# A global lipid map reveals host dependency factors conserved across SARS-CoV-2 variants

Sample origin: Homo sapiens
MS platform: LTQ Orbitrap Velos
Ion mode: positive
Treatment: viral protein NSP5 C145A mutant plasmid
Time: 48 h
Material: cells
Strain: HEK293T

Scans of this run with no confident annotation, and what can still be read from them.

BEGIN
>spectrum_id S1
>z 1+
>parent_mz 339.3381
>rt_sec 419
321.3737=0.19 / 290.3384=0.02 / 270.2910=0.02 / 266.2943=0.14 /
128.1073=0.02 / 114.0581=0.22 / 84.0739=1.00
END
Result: Best ion formula, uncertain: C21H43N2O+. This scan alone may not settle the call. Much of the strong signal is not assigned to this ion.

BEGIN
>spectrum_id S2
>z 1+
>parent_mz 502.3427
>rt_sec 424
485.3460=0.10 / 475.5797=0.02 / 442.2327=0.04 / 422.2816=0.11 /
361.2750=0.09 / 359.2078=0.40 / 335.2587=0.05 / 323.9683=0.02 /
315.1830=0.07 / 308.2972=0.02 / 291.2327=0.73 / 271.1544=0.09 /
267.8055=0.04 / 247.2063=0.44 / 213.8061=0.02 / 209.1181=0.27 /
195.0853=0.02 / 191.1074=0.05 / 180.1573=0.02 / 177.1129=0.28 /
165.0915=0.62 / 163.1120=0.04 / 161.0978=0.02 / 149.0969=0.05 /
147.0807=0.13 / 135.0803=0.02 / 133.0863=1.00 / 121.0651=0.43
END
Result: By mass alone: 165.0915 C10H13O2+, 147.0807 C10H11O+, 133.0863 C6H13O3+, 121.0651 C8H9O+. No formula scored well. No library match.

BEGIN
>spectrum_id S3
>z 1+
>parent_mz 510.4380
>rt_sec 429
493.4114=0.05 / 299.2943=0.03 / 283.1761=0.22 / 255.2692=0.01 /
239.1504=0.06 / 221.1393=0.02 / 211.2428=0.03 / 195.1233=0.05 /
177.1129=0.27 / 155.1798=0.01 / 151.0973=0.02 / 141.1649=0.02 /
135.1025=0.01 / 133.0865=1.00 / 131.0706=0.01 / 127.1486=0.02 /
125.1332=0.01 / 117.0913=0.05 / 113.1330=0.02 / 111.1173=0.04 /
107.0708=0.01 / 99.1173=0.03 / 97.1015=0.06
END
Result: [M+NH4]+ of C27H56O7; a weak lead is CCCCCCCCCCCCCCCOCCOCCOCCOCCOCCOCCO or something close to it. Confidence 0.53.
Chance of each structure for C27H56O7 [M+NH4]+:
- CCCCCCCCCCCCCCCOCCOCCOCCOCCOCCOCCO (0.27)
- none of these (0.73)
Assigned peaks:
- 493.4114 C27H57O7+ (loss of NH3)
- 283.1761 C12H27O7+
- 239.1504 C10H23O6+
- 195.1233 C8H19O5+
- 117.0913 C6H13O2+
- 97.1015 C7H13+

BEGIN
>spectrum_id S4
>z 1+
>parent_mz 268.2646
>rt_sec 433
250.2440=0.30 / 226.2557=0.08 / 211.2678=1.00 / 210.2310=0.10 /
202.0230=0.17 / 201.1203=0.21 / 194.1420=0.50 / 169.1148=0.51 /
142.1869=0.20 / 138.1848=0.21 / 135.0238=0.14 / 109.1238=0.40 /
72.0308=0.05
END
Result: Best ion formula, uncertain: C17H34NO+. This scan alone may not settle the call. Much of the strong signal is not assigned to this ion.

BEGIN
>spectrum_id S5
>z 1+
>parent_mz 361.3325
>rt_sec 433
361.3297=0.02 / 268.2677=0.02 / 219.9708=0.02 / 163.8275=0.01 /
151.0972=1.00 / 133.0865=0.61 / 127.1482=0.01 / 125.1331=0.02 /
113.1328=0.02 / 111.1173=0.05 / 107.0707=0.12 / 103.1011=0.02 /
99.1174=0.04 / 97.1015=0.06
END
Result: [M+H]+ of C21H44O4; a weak lead is 2-[2-(2-pentadecoxyethoxy)ethoxy]ethanol, CCCCCCCCCCCCCCCOCCOCCOCCO or something close to it. Likely class: Organooxygen compounds. Confidence 0.52.
Chance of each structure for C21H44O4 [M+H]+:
- 2-[2-(2-pentadecoxyethoxy)ethoxy]ethanol, CCCCCCCCCCCCCCCOCCOCCOCCO (0.40)
- none of these (0.60)
Assigned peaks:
- 361.3297 precursor
- 151.0972 C6H15O4+
- 111.1173 C8H15+
- 107.0707 C4H11O3+
- 99.1174 C7H15+
- 97.1015 C7H13+

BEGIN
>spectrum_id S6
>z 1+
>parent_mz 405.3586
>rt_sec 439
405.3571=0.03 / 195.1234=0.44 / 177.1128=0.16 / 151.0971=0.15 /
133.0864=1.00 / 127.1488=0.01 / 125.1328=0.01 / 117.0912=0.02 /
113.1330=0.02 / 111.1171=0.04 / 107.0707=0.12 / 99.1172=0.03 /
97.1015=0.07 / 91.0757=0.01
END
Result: Likely formula C23H48O5 ([M+H]+, ion C23H49O5+). Likely class: Organooxygen compounds. Confidence 0.99.
Chance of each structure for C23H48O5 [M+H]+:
- 2-[2-[2-(2-pentadecoxyethoxy)ethoxy]ethoxy]ethanol, CCCCCCCCCCCCCCCOCCOCCOCCOCCO (0.30)
- none of these (0.70)
Assigned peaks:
- 405.3571 precursor
- 195.1234 C8H19O5+
- 151.0971 C6H15O4+
- 107.0707 C4H11O3+
- 97.1015 C7H13+

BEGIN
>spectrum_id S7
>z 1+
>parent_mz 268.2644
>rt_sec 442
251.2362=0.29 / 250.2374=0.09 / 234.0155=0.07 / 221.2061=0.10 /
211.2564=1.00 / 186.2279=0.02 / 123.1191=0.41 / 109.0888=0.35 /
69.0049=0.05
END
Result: Best ion formula, uncertain: C17H34NO+. This scan alone may not settle the call. Much of the strong signal is not assigned to this ion.

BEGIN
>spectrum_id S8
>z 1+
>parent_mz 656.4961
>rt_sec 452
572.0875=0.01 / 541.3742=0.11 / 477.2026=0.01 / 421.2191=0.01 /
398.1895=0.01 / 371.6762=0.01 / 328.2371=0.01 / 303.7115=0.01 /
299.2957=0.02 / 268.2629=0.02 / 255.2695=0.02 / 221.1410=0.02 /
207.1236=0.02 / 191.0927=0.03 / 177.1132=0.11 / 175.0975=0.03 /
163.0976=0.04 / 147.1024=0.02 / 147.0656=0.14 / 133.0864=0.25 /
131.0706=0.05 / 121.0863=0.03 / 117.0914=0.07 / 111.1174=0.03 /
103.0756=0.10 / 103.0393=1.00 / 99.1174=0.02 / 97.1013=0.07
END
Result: Best ion formula, uncertain: C33H70NO11+. Confidence 0.59.
Assigned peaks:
- 177.1132 C8H17O4+
- 163.0976 C7H15O4+
- 147.0656 C6H11O4+
- 133.0864 C6H13O3+
- 131.0706 C6H11O3+
- 117.0914 C6H13O2+
- 103.0756 C5H11O2+
- 103.0393 C4H7O3+
- 97.1013 C7H13+

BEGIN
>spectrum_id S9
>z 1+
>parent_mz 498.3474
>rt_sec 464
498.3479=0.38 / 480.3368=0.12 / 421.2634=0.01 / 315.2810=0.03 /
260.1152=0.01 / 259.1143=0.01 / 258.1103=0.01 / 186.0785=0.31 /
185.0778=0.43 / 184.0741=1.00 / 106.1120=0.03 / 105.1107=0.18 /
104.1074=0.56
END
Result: Best ion formula, uncertain: C24H51NO7P+. What was isolated is the M+2 isotope of that ion. Confidence 0.74.

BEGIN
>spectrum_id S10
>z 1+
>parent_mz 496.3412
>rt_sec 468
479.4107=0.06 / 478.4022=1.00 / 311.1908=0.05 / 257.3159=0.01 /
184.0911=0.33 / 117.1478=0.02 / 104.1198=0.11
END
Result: Best ion formula, uncertain: C24H51NO7P+. Much of the strong signal is not assigned to this ion.

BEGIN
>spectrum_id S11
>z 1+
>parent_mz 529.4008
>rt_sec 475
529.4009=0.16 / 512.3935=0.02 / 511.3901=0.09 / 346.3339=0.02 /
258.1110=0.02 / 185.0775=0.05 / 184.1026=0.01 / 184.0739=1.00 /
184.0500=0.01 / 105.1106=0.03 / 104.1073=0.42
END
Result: Tentative formulas, best first: C32H53N2O4+ (score 0.83, explains 65%). Top candidate: [M+H]+ of C32H52N2O4. If C32H53N2O4+: main product ions: 511.3901 C32H51N2O3+, 104.1073 C5H14NO+. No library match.

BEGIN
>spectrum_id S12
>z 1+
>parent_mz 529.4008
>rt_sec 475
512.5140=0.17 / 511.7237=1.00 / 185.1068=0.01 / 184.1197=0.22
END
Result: Best ion formula, uncertain: C32H53N2O4+. This scan alone may not settle the call. Much of the strong signal is not assigned to this ion.

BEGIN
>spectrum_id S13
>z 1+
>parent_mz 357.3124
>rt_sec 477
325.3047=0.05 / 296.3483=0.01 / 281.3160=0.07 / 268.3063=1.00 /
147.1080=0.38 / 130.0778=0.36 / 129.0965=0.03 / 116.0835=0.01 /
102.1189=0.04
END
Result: Composition C20H41N2O3+; not identified further. This scan alone may not settle the call.

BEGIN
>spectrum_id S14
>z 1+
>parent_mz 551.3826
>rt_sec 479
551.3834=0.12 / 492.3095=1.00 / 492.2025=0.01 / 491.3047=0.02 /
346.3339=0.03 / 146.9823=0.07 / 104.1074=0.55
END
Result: Losses from the precursor: C3H9N to 492.3095. By mass alone: 104.1074 C5H14NO+. No formula scored well. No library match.

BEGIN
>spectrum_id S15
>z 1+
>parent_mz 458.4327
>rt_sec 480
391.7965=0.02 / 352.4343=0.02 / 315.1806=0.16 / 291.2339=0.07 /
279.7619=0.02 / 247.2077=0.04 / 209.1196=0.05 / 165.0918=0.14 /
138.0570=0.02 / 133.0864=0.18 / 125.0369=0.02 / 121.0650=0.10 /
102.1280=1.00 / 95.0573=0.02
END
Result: By mass alone: 165.0918 C10H13O2+, 133.0864 C6H13O3+, 121.0650 C8H9O+, 102.1280 C6H16N+. Tentative formulas, best first: C26H56N3O3+ (score 0.22, explains 53%). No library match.

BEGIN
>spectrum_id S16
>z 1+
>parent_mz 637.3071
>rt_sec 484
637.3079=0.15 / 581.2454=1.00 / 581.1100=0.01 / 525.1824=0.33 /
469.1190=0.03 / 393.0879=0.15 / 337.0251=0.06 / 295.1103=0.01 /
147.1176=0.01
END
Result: Losses from the precursor: C4H8 to 581.2454. Tentative formulas, best first: C33H51O8P2+ (score 0.38, explains 96%). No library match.

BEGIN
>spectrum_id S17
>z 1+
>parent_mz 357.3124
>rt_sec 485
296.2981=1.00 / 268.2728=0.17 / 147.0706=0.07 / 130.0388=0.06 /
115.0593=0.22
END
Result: Composition C20H41N2O3+; not identified further. This scan alone may not settle the call. Much of the strong signal is not assigned to this ion.

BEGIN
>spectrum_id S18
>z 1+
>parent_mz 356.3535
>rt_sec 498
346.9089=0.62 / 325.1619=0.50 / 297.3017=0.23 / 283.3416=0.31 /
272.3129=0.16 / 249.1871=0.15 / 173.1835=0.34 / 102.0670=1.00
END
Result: Composition C22H46NO2+; not identified further.

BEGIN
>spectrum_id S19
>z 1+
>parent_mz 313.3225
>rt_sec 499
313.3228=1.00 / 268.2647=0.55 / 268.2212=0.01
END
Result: Likely formula C19H40N2O ([M+H]+, ion C19H41N2O+). This scan alone may not settle the call. Confidence 0.83.
Chance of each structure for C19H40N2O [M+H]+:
- N-[3-(dimethylamino)propyl]tetradecanamide, CCCCCCCCCCCCCC(=O)NCCCN(C)C (0.39)
- N-[3-(dimethylamino)propyl]-2-hexyloctanamide, CCCCCCC(CCCCCC)C(=O)NCCCN(C)C (0.05)
- N-[2-(dimethylamino)ethyl]-N-methyltetradecanamide, CCCCCCCCCCCCCC(=O)N(C)CCN(C)C (0.04)
- N-[2-(dimethylamino)ethyl]pentadecanamide, CCCCCCCCCCCCCCC(=O)NCCN(C)C (0.04)
- none of these (0.48)
Assigned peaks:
- 313.3228 precursor
- 268.2647 C17H34NO+ (loss of C2H7N)
